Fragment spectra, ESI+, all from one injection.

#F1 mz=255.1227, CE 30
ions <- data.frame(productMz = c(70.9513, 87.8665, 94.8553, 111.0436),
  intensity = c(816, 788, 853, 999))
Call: Ion formula probably C13H19O5+. This ion alone may not settle the call. Some main peaks are unassigned, so the spectrum may be mixed. The spectrum may be mixed. tR 4.3 min.

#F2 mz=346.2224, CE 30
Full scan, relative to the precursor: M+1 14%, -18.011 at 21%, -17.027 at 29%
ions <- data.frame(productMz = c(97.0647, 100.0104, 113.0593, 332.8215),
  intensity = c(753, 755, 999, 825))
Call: Ion formula probably C17H32NO6+. tR 4.3 min.
Annotated peaks: 113.0593 C6H9O2+ | 97.0647 C6H9O+

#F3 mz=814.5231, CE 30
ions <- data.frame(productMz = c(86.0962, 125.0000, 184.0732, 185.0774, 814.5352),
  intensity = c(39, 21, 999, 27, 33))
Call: Ion formula probably C43H77NO11P+. Likely class: Glycerophospholipids. The spectrum may be mixed. tR 4.3 min.
Annotated peaks: 184.0732 C5H15NO4P+

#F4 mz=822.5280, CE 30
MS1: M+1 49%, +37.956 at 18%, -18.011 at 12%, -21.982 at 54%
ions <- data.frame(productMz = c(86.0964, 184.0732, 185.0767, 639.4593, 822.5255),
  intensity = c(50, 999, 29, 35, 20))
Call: Ion formula probably C45H77NO10P+. tR 4.3 min.
Annotated peaks: 822.5255 precursor | 184.0732 C5H15NO4P+ | 86.0964 C5H12N+

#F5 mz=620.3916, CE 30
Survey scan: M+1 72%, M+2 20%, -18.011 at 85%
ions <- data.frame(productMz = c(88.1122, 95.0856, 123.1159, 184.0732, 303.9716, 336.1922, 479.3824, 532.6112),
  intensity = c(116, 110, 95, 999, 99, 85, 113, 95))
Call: Ion formula probably C31H59NO9P+. tR 4.3 min.
Annotated peaks: 336.1922 C15H31NO5P+ | 184.0732 C5H15NO4P+ | 123.1159 C9H15+ | 95.0856 C7H11+ | 88.1122 C5H14N+

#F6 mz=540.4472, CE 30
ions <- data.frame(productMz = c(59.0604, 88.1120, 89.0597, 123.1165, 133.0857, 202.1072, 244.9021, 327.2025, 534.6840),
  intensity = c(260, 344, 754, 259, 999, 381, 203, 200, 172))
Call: Ion formula C28H62NO8+; adduct and structure open. Likely class: Organooxygen compounds. This scan alone may not settle the call. The spectrum may be mixed. tR 4.3 min.
Annotated peaks: 202.1072 C9H16NO4+ | 123.1165 C9H15+

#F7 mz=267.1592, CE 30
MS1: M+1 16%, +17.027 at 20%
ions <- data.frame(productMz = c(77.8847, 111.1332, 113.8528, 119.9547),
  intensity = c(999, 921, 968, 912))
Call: Ion formula C15H23O4+; adduct and structure open. This scan alone may not settle the call. Some main peaks are unassigned, so the spectrum may be mixed. tR 4.3 min.

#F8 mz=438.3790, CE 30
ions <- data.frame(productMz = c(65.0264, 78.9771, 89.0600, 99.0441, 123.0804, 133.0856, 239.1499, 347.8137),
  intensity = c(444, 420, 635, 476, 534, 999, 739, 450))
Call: Ion formula C23H52NO6+; adduct and structure open. This scan alone may not settle the call. The spectrum may be mixed. tR 4.3 min.
Annotated peaks: 123.0804 C8H11O+ | 99.0441 C5H7O2+

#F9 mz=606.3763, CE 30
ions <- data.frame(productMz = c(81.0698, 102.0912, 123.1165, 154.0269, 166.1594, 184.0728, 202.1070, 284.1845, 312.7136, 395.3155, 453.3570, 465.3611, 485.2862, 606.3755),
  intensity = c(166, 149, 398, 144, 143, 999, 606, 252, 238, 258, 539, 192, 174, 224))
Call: Ion formula probably C30H57NO9P+. This spectrum alone may not be enough to confirm it. The spectrum may be mixed. tR 4.3 min.
Annotated peaks: 606.3755 precursor | 485.2862 C22H46O9P+ | 453.3570 C27H49O5+ | 395.3155 C24H43O4+ | 284.1845 C15H26NO4+ | 202.1070 C9H16NO4+ | 184.0728 C5H15NO4P+ | 166.1594 C11H20N+ | 154.0269 C3H9NO4P+ | 123.1165 C9H15+ | 102.0912 C5H12NO+ | 81.0698 C6H9+

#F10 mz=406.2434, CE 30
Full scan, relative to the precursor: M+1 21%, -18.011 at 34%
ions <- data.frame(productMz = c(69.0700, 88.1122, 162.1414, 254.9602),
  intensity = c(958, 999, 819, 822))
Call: Ion formula probably C19H36NO8+. This scan alone may not settle the call. tR 4.3 min.
Annotated peaks: 69.0700 C5H9+

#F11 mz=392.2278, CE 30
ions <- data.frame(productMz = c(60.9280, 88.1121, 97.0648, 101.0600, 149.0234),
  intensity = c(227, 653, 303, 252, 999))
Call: Ion formula probably C18H34NO8+. This ion alone may not settle the call. The spectrum may be mixed. tR 4.3 min.
Annotated peaks: 149.0234 C8H5O3+ | 101.0600 C5H9O2+ | 97.0648 C6H9O+ | 88.1121 C5H14N+

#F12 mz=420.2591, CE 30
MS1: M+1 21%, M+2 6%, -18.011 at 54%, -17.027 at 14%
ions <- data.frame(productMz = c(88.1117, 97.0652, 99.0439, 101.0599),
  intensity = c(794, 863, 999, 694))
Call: Ion formula probably C20H38NO8+. tR 4.3 min.
Annotated peaks: 101.0599 C5H9O2+ | 99.0439 C5H7O2+ | 97.0652 C6H9O+ | 88.1117 C5H14N+

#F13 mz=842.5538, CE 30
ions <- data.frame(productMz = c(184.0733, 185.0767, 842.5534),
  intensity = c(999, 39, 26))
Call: Ion formula probably C45H81NO11P+. The spectrum may be mixed. tR 4.3 min.
Annotated peaks: 842.5534 precursor | 184.0733 C5H15NO4P+

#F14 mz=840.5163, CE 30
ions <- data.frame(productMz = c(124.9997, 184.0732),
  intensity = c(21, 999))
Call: Ion formula probably C46H76NNaO9P+. Likely class: Glycerophospholipids. This ion alone may not settle the call. The spectrum may be mixed. tR 4.3 min.

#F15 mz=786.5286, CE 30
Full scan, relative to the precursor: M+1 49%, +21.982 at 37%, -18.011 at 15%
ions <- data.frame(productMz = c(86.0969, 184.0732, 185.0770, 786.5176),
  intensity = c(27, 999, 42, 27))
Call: Ion formula probably C42H77NO10P+. Likely class: Glycerophospholipids. tR 4.3 min.
Annotated peaks: 786.5176 precursor | 184.0732 C5H15NO4P+

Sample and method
MS platform: Thermo Orbitrap ID-X Tribrid
Run details: method: positive mode lipidomics, C18; run type: pooled QC; chromatography: Reversed phase; Thermo Accucore Vanquish C18+ UHPLC (100 x 2.1mm, 1.5um); material: Worms
Dataset: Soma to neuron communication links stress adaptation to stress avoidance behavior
